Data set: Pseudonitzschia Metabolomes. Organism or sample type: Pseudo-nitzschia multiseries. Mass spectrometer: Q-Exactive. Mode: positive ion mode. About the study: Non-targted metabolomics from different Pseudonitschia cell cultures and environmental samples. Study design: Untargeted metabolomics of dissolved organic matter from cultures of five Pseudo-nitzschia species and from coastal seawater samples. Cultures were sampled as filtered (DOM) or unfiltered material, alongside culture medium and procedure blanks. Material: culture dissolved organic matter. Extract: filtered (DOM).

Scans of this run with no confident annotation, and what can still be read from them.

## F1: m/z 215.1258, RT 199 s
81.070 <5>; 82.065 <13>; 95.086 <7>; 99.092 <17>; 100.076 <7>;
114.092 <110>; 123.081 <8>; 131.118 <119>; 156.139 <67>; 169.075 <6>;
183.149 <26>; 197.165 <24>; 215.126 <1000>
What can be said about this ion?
The ion is C9H20NaO4+. This ion alone may not settle the call.

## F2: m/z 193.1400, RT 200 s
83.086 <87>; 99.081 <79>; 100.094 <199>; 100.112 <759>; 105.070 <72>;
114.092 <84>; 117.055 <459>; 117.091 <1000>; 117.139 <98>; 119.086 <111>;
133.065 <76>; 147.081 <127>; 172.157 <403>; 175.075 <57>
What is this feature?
Formula: undetermined. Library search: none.

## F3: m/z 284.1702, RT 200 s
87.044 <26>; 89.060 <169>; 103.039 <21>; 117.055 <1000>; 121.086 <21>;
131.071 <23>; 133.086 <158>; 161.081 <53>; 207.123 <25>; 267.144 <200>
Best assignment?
[M+NH4]+ of C11H22O7; best candidate, uncertain: COC(=O)COCCOCCOCCOCCO. (p = 0.69).
Assigned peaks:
89.060 = C4H9O2+
117.055 = C5H9O3+
133.086 = C6H13O3+
267.144 = C11H23O7+ (NH3 lost)
Candidates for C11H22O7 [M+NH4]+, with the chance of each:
69% COC(=O)COCCOCCOCCOCCO
31% none of these

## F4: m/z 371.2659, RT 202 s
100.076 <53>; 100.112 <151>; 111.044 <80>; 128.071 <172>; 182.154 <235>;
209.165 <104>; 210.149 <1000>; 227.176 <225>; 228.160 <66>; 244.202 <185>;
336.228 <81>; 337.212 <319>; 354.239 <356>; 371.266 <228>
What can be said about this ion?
[M+H]+ of C18H34N4O4, probably N'-[6-[(6-amino-6-oxohexanoyl)amino]hexyl]hexanediamide, NC(=O)CCCCC(=O)NCCCCCCNC(=O)CCCCC(N)=O. (p = 0.76).
Assigned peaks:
100.076 = C5H10NO+
100.112 = C6H14N+
111.044 = C6H7O2+
128.071 = C6H10NO2+
182.154 = C11H20NO+
209.165 = C12H21N2O+
210.149 = C12H20NO2+
227.176 = C12H23N2O2+
228.160 = C12H22NO3+
244.202 = C12H26N3O2+
336.228 = C18H30N3O3+ (H2O + NH3 lost)
354.239 = C18H32N3O4+ (NH3 lost)
371.266 = C18H35N4O4+ (precursor)
Candidates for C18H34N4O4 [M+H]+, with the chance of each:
76% N'-[6-[(6-amino-6-oxohexanoyl)amino]hexyl]hexanediamide, NC(=O)CCCCC(=O)NCCCCCCNC(=O)CCCCC(N)=O
24% none of these

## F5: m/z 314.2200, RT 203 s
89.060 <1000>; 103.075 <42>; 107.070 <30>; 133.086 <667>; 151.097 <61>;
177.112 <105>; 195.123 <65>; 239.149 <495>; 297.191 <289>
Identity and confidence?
By mass alone: 89.060 C4H9O2+. Formula: undetermined. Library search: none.

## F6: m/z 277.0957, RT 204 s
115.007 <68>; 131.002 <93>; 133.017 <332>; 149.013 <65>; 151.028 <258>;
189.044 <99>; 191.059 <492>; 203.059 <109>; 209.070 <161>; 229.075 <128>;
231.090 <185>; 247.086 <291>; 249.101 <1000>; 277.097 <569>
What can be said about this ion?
Reads as calcium adduct ion (CaC10H21O6+). (p = 0.95)

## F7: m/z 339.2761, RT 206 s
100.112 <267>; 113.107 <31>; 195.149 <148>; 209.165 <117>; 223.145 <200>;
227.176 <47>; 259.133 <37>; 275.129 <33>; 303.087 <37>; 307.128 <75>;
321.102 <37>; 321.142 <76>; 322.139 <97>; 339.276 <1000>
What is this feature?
By mass alone: 113.107 C6H13N2+, 100.112 C6H14N+. Formula candidates: C18H35N4O2+ 0.10. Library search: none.

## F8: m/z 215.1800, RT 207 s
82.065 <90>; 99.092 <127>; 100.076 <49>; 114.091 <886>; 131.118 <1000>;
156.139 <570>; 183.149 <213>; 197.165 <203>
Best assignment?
Formula: undetermined. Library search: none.

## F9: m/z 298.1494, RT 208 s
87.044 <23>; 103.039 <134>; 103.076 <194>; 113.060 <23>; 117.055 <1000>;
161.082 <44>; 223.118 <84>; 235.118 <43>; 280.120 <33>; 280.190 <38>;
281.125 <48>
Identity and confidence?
[M+NH4]+ of C11H20O8; best candidate, uncertain: COC(=O)COCCOCCOCCOCC(=O)O. (p = 0.57).
Assigned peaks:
103.039 = C4H7O3+
103.076 = C5H11O2+
117.055 = C5H9O3+
161.082 = C7H13O4+
223.118 = C9H19O6+ (C2H5NO2 lost)
235.118 = C10H19O6+ (CH5NO2 lost)
Candidates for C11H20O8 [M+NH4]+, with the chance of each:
57% COC(=O)COCCOCCOCCOCC(=O)O
43% none of these

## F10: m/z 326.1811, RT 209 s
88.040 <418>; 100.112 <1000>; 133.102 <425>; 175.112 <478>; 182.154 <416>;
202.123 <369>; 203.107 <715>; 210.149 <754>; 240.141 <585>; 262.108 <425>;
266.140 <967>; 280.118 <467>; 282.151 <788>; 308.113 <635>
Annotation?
Tentative composition C13H28NO8+. A better scan would help confirm this.

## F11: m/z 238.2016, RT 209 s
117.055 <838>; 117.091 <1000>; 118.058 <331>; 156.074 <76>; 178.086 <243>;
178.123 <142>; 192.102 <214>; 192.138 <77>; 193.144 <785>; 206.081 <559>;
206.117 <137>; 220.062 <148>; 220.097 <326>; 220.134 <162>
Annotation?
Likely formula C11H24O4 ([M+NH4]+, ion C11H28NO4+). A better scan would help confirm this. (p = 0.81).
Assigned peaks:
117.055 = C5H9O3+
117.091 = C6H13O2+
193.144 = C9H21O4+ (C2H7N lost)

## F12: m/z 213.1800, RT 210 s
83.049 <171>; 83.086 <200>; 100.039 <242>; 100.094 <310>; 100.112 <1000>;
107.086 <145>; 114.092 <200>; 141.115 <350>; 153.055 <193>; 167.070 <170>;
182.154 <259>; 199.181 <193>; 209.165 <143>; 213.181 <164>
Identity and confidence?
Formula: undetermined. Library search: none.

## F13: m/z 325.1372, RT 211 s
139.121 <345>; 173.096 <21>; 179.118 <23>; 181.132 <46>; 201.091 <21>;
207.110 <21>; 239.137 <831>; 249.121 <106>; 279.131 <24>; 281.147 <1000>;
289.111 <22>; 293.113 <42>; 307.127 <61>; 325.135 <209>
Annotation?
Tentative composition C13H22N2NaO6+. (p = 0.51).
Assigned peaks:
139.121 = C6H16N2Na+
181.132 = C8H18N2NaO+
239.137 = C10H20N2NaO3+ (C3H2O3 lost)
249.121 = C11H18N2NaO3+ (C2H4O3 lost)
281.147 = C12H22N2NaO4+ (CO2 lost)
307.127 = C13H20N2NaO5+ (H2O lost)
325.135 = C13H22N2NaO6+ (precursor)

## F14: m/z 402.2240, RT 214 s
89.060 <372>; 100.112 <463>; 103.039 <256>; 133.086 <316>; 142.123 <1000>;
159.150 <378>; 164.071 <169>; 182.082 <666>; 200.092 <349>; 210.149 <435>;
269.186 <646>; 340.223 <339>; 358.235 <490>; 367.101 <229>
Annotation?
Tentative composition C18H32N3O7+. (p = 0.60).
Assigned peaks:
89.060 = C4H9O2+
100.112 = C6H14N+
103.039 = C4H7O3+
133.086 = C6H13O3+
142.123 = C8H16NO+
159.150 = C8H19N2O+
164.071 = C9H10NO2+
182.082 = C9H12NO3+
200.092 = C9H14NO4+
210.149 = C12H20NO2+
269.186 = C14H25N2O3+
340.223 = C17H30N3O4+ (CH2O3 lost)
358.235 = C17H32N3O5+ (CO2 lost)

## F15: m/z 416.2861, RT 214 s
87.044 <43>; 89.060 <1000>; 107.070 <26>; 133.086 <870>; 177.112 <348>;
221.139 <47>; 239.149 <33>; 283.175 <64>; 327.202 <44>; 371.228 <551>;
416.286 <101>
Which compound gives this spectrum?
Likely formula C18H38O9 ([M+NH4]+, ion C18H42NO9+). (p = 0.84).
Assigned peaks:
87.044 = C4H7O2+
89.060 = C4H9O2+
133.086 = C6H13O3+
177.112 = C8H17O4+
221.139 = C10H21O5+
283.175 = C12H27O7+
327.202 = C14H31O8+ (C4H11NO lost)
371.228 = C16H35O9+ (C2H7N lost)
416.286 = C18H42NO9+ (precursor)
Candidates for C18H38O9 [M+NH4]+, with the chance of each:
41% 3,6,9,12,15,18,21,24-octaoxahexacosan-1-ol, CCOCCOCCOCCOCCOCCOCCOCCOCCO
59% none of these

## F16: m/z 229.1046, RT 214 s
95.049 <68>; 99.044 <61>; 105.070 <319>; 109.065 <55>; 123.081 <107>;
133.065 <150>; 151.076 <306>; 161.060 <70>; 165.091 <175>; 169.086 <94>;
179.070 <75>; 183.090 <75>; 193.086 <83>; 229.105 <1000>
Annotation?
Likely formula C9H18O5 ([M+Na]+, ion C9H18NaO5+). (p = 0.77).
Assigned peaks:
95.049 = C6H7O+
99.044 = C5H7O2+
105.070 = C8H9+
109.065 = C7H9O+
123.081 = C8H11O+
133.065 = C9H9O+ (H9NaO4 lost)
151.076 = C9H11O2+ (H7NaO3 lost)
169.086 = C9H13O3+ (H5NaO2 lost)
229.105 = C9H18NaO5+ (precursor)

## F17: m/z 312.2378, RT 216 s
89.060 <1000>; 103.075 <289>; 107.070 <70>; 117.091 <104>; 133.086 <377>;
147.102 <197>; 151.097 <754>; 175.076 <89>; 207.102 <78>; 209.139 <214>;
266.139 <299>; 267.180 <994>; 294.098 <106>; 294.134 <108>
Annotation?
Likely formula C14H30O6 ([M+NH4]+, ion C14H34NO6+). (p = 0.81).
Assigned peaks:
89.060 = C4H9O2+
103.075 = C5H11O2+
107.070 = C4H11O3+
117.091 = C6H13O2+
133.086 = C6H13O3+
147.102 = C7H15O3+
151.097 = C6H15O4+
209.139 = C9H21O5+
267.180 = C12H27O6+ (C2H7N lost)

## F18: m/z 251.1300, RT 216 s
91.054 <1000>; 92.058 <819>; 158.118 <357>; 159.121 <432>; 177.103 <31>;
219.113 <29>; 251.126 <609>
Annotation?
By mass alone: 91.054 C7H7+. Formula: undetermined. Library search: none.

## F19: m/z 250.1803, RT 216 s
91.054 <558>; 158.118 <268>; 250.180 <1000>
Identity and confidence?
Likely formula C15H24NO2 ([M]+, ion C15H24NO2+). (p = 0.91).
Assigned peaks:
91.054 = C7H7+
158.118 = C8H16NO2+ (C7H8 lost)
250.180 = C15H24NO2+ (precursor)
Candidates, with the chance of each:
21% C[N+](C)(CCCCCC(=O)O)Cc1ccccc1 as [M]+ (in silico)
3% 8-(benzylamino)octanoic acid, O=C(O)CCCCCCCNCc1ccccc1 as [M+H]+
76% none of these

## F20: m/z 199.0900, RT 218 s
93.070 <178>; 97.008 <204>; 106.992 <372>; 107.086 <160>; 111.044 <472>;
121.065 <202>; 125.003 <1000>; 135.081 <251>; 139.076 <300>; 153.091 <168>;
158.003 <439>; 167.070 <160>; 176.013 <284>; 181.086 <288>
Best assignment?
By mass alone: 135.081 C9H11O+, 121.065 C8H9O+, 107.086 C8H11+, 93.070 C7H9+. Formula: undetermined. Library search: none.

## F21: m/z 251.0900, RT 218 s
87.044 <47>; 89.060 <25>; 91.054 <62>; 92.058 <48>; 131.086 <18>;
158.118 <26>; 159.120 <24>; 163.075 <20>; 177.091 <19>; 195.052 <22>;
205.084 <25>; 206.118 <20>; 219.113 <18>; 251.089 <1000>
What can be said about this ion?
Tentative composition C11H16NaO5+. (p = 0.72).
Assigned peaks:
87.044 = C4H7O2+
89.060 = C4H9O2+
91.054 = C7H7+
131.086 = C10H11+
163.075 = C10H11O2+ (CH5NaO3 lost)
177.091 = C11H13O2+ (H3NaO3 lost)
205.084 = C10H14NaO3+ (CH2O2 lost)
251.089 = C11H16NaO5+ (precursor)

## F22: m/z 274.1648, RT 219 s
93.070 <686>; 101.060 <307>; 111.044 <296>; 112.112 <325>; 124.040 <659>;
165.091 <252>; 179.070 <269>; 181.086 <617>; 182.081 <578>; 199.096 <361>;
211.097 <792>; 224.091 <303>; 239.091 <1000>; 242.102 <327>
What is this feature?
The ion is C13H24NO5+. A better scan would help confirm this. (p = 0.93).
Assigned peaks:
93.070 = C7H9+
101.060 = C5H9O2+
111.044 = C6H7O2+
165.091 = C10H13O2+
179.070 = C10H11O3+ (C3H13NO2 lost)
181.086 = C10H13O3+ (C3H11NO2 lost)
199.096 = C10H15O4+ (C3H9NO lost)
211.097 = C11H15O4+ (C2H9NO lost)

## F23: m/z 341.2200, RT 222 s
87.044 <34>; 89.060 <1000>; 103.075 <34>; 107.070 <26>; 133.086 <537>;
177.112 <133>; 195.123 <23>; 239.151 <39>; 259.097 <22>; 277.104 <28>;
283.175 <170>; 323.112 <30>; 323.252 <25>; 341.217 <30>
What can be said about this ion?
By mass alone: 133.086 C6H13O3+, 89.060 C4H9O2+. Formula: undetermined. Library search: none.

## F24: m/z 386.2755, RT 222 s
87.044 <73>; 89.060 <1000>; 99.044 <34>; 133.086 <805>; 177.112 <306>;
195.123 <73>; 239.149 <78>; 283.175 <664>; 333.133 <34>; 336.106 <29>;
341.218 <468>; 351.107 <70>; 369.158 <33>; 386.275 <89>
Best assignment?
Tentative composition C17H40NO8+. (p = 0.57).
Assigned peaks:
87.044 = C4H7O2+
89.060 = C4H9O2+
133.086 = C6H13O3+
177.112 = C8H17O4+
195.123 = C8H19O5+
239.149 = C10H23O6+
283.175 = C12H27O7+
341.218 = C15H33O8+ (C2H7N lost)
386.275 = C17H40NO8+ (precursor)

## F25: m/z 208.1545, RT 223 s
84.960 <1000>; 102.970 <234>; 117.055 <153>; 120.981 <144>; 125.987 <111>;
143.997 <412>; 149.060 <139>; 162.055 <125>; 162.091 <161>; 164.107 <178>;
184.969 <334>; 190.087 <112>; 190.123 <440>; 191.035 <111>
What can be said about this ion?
Tentative composition C9H22NO4+. The call may need more than this one scan. Much of the strong signal is not assigned to this ion.

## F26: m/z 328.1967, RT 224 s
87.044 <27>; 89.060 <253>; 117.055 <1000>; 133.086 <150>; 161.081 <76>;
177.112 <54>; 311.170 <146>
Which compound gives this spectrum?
[M+NH4]+ of C13H26O8, probably COC(=O)COCCOCCOCCOCCOCCO. Class: Carboxylic acids and derivatives. (p = 0.73).
Assigned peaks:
89.060 = C4H9O2+
117.055 = C5H9O3+
133.086 = C6H13O3+
161.081 = C7H13O4+
177.112 = C8H17O4+
311.170 = C13H27O8+ (NH3 lost)
Candidates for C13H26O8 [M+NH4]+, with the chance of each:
73% COC(=O)COCCOCCOCCOCCOCCO
27% none of these

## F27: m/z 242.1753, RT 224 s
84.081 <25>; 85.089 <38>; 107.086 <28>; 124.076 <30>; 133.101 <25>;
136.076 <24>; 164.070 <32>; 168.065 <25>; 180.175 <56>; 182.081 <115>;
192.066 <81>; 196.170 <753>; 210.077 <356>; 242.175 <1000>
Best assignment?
Likely formula C13H23NO3 ([M+H]+, ion C13H24NO3+). (p = 0.86).
Assigned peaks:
180.175 = C12H22N+ (CH2O3 lost)
196.170 = C12H22NO+ (CH2O2 lost)
242.175 = C13H24NO3+ (precursor)

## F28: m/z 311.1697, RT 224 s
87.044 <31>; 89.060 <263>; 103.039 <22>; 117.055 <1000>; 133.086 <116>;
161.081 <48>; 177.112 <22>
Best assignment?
[M+H]+ of C13H26O8; best candidate, uncertain: COC(=O)COCCOCCOCCOCCOCCO. (p = 0.64).
Assigned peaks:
89.060 = C4H9O2+
117.055 = C5H9O3+
133.086 = C6H13O3+
161.081 = C7H13O4+
Candidates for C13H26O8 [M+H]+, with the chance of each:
64% COC(=O)COCCOCCOCCOCCOCCO
36% none of these

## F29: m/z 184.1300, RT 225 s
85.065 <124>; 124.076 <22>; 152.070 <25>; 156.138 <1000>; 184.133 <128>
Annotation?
Formula: undetermined. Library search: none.
